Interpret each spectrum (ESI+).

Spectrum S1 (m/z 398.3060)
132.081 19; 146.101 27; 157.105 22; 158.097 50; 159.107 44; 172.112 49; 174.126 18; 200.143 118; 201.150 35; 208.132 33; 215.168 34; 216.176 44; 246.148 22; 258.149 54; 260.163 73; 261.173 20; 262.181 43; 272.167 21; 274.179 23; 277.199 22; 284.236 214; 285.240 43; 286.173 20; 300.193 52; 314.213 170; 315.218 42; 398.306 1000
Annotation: Ion formula probably C26H40NO2+. Estimated probability 0.76. RT = 390 s.
Assigned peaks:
  398.306 C26H40NO2+ (precursor)
  284.236 C20H30N+
  274.179 C17H24NO2+
  262.181 C16H24NO2+
  260.163 C16H22NO2+
  258.149 C16H20NO2+
  246.148 C15H20NO2+
  215.168 C15H21N+•
  208.132 C12H18NO2+
  201.150 C14H19N+•
  200.143 C14H18N+
  172.112 C12H14N+
  158.097 C11H12N+
  132.081 C9H10N+

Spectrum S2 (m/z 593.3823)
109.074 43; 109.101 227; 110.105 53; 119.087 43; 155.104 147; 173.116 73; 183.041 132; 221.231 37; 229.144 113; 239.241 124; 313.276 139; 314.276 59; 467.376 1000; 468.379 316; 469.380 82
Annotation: Ion formula probably C30H58O9P+. This ion alone may not settle the call. RT = 558 s

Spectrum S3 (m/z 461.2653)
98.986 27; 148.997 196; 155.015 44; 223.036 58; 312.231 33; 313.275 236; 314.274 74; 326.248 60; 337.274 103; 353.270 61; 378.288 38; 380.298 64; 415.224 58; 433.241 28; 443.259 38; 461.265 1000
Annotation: Ion C21H43NaO7P+, likely [M+Na]+ of C21H43O7P; structure open. Likely class: Glycerophospholipids. This scan alone may not settle the call. Estimated probability 0.85. RT = 472 s.
Ranked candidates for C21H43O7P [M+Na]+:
  CCCCCCCCCCCCCCCC(=O)OCC(O)COP(=O)(O)OCC, p=0.28
  CCCCCCCCCCCCCCCC(=O)OCC(O)COP(=O)(OC)OC, p=0.24
  not listed, p=0.48
Assigned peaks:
  461.265 C21H43NaO7P+ (precursor)
  415.224 C19H37NaO6P+ loss of C2H6O
  353.270 C21H37O4+
  313.275 C19H37O3+
  148.997 C2H7NaO4P+

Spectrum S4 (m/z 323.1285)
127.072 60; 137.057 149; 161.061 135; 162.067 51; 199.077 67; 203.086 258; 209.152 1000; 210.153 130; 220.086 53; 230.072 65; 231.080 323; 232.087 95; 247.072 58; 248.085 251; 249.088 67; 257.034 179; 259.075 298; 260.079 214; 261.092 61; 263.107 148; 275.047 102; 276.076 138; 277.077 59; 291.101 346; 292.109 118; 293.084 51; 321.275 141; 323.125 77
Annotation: The ion is C20H19O4+. RT = 362 s

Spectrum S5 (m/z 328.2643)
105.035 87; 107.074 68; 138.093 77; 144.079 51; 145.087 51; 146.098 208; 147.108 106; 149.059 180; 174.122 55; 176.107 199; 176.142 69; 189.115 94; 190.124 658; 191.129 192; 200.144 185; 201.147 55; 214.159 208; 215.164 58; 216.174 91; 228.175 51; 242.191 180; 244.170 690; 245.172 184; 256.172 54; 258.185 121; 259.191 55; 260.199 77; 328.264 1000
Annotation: The ion is C22H34NO+. This scan alone may not settle the call. RT = 355 s

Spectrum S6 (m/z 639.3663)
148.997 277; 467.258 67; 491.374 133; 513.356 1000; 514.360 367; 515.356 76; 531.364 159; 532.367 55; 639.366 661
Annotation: Ion formula probably C32H57NaO9P+. Estimated probability 0.50. RT = 532 s.
Assigned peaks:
  639.366 C32H57NaO9P+ (precursor)
  531.364 C30H52NaO6+
  491.374 C30H51O5+
  148.997 C2H7NaO4P+

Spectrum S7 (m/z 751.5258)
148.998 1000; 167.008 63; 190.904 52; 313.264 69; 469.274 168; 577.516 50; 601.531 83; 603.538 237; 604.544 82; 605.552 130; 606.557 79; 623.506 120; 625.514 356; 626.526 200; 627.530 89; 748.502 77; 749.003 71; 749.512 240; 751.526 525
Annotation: Ion C41H77NaO8P+, likely [M+Na]+ of C41H77O8P; structure open. Likely class: Glycerophospholipids. Estimated probability 0.97. RT = 638 s.
Ranked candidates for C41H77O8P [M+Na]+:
  CCCCCCCCC=CCCCCCCCC(=O)OCC(COP(=O)(O)OCC)OC(=O)CCCCCCCC=CCCCCCCCC, p=0.30
  CCCCCCCCC=CCCCCCCCC(=O)OCC(COP(=O)(OC)OC)OC(=O)CCCCCCCC=CCCCCCCCC, p=0.07
  not listed, p=0.63
Assigned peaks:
  751.526 C41H77NaO8P+ (precursor)
  626.526 C39H71NaO4+•
  605.552 C39H73O4+
  601.531 C36H74O4P+
  577.516 C35H70NaO4+
  167.008 C2H9NaO5P+
  148.998 C2H7NaO4P+

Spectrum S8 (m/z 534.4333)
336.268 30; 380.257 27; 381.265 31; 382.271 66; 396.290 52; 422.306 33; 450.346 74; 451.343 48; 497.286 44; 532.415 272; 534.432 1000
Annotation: Candidate ion formulas, none certain: C36H56NO2+ (score 0.42, explains 69%). RT = 502 s

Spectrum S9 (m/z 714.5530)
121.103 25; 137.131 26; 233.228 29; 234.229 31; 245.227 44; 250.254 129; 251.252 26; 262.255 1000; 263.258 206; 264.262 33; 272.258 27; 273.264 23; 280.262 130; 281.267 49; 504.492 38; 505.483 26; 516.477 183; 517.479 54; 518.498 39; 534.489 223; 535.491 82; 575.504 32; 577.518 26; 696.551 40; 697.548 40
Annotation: The ion is C40H76NO9+. This ion alone may not settle the call. RT = 597 s

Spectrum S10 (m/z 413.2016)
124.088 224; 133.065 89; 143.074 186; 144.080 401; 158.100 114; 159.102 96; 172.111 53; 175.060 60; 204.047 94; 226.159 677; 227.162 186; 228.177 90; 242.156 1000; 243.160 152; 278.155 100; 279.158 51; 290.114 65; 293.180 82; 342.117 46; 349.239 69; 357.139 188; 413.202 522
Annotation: Candidate ion formulas, none certain: C22H29N4O2S+ (score 0.37, explains 82%). Losses from the precursor: C4H8 to 357.139. By mass alone: 159.102 C8H15O3+, 144.080 C10H10N+. RT = 396 s

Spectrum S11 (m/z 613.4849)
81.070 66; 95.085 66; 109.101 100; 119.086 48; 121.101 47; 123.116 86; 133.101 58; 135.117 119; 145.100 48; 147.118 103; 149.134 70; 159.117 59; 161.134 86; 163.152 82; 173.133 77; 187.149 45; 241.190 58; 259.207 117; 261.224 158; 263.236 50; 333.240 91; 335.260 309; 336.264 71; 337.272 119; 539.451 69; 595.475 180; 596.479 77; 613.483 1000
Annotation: The ion is C39H65O5+. This scan alone may not settle the call. RT = 610 s

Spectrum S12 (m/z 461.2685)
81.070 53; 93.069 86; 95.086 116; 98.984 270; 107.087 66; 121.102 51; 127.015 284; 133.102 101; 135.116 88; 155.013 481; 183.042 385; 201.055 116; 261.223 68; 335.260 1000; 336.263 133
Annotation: Ion C23H42O7P+, likely [M+H]+ of C23H41O7P; structure open. Likely class: Glycerophospholipids. Estimated probability 0.98. RT = 429 s.
Ranked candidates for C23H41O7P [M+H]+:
  CCC=CCC=CCC=CCCCCCCCC(=O)OCC(O)COP(=O)(O)OCC, p=0.44
  CCC=CCC=CCC=CCCCCCCCC(=O)OC(CO)COP(=O)(O)OCC (in silico), p=0.04
  not listed, p=0.52
Assigned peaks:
  201.055 C12H9O3+
  183.042 C5H12O5P+
  135.116 C10H15+
  133.102 C10H13+
  127.015 C2H8O4P+
  98.984 H4O4P+
  95.086 C7H11+
  81.070 C6H9+

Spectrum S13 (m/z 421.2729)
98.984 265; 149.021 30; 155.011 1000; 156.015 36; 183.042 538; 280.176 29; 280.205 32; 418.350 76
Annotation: Ion formula probably C21H42O6P+. Estimated probability 0.58. RT = 471 s.
Assigned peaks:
  183.042 C5H12O5P+
  155.011 C3H8O5P+
  98.984 H4O4P+

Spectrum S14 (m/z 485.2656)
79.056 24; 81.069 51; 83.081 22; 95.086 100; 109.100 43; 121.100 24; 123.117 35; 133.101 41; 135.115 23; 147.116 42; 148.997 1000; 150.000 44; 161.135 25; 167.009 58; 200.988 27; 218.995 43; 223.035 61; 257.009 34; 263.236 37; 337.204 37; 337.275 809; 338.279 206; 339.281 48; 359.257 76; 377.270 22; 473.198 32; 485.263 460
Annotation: Tentatively CCCCCC=CCC=CCCCCCCCC(=O)OCC(O)COP(=O)(O)OCC or a related isomer (C23H43O7P, [M+Na]+). Likely class: Glycerophospholipids. Estimated probability 0.52. RT = 445 s.
Ranked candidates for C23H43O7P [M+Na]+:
  CCCCCC=CCC=CCCCCCCCC(=O)OCC(O)COP(=O)(O)OCC, p=0.35
  CCCCCC=CCC=CCCCCCCCC(=O)OCC(O)COP(=O)(OC)OC (in silico), p=0.07
  not listed, p=0.58
Assigned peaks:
  485.263 C23H43NaO7P+ (precursor)
  359.257 C21H36NaO3+
  337.275 C21H37O3+
  167.009 C2H9NaO5P+
  148.997 C2H7NaO4P+
  133.101 C10H13+
  95.086 C7H11+
  81.069 C6H9+

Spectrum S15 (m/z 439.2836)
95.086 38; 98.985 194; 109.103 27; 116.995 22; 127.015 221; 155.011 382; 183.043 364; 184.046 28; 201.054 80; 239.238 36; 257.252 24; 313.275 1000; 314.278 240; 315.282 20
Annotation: Ion formula probably C21H44O7P+. This ion alone may not settle the call. RT = 473 s

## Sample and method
Source given for the study: food metagenome
Acquired on: maXis
Method: dilution 1x
Material: lemon grass
Project: GFOP - subsets - Qemistree
Accession: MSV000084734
